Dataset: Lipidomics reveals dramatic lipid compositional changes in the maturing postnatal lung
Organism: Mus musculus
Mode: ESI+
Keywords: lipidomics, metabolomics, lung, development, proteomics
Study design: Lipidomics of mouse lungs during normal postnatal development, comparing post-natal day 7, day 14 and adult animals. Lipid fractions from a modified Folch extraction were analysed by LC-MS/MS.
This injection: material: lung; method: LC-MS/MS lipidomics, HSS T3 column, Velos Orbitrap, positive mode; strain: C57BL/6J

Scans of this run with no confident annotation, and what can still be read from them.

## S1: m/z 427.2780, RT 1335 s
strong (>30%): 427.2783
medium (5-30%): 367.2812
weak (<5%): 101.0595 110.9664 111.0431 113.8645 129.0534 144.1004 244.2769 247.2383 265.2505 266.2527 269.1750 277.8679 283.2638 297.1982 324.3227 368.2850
Fragments with one fitting formula: 129.0534 C6H9O3+, 111.0431 C6H7O2+, 101.0595 C5H9O2+.

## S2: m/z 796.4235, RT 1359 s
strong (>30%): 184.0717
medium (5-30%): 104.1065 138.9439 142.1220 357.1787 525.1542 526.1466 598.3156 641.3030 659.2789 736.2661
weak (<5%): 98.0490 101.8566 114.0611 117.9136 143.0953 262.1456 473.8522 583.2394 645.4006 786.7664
Fragments with one fitting formula: 142.1220 C8H16NO+, 104.1065 C5H14NO+.

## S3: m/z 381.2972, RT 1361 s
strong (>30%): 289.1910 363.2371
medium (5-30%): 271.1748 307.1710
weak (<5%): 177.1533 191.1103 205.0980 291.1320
Ion formula C23H41O4+; adduct and structure open. This scan alone may not settle the call. Much of the strong signal is not assigned to this ion.

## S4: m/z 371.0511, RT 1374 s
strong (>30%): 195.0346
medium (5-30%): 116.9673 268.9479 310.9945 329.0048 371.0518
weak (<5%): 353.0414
Reads as metal adduct ion.

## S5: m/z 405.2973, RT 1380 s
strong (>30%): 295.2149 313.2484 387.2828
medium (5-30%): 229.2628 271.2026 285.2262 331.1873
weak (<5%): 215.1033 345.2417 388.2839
Ion formula C25H41O4+; adduct and structure open. This scan alone may not settle the call. Much of the strong signal is not assigned to this ion.

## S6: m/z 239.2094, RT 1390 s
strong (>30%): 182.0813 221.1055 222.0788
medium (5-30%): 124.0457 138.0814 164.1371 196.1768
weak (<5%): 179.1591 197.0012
Ion formula C14H27N2O+; adduct and structure open. This scan alone may not settle the call. Much of the strong signal is not assigned to this ion.

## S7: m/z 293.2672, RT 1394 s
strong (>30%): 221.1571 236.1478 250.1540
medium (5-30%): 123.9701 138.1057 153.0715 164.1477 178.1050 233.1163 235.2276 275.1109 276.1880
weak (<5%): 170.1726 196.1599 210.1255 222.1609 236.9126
Ion formula C17H33N4+; adduct and structure open. This scan alone may not settle the call. Much of the strong signal is not assigned to this ion.

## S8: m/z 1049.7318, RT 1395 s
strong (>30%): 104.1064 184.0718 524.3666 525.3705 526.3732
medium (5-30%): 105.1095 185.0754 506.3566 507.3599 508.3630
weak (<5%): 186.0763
Tentative composition C52H109N2O14P2+. What was isolated is the M+2 isotope of that ion.
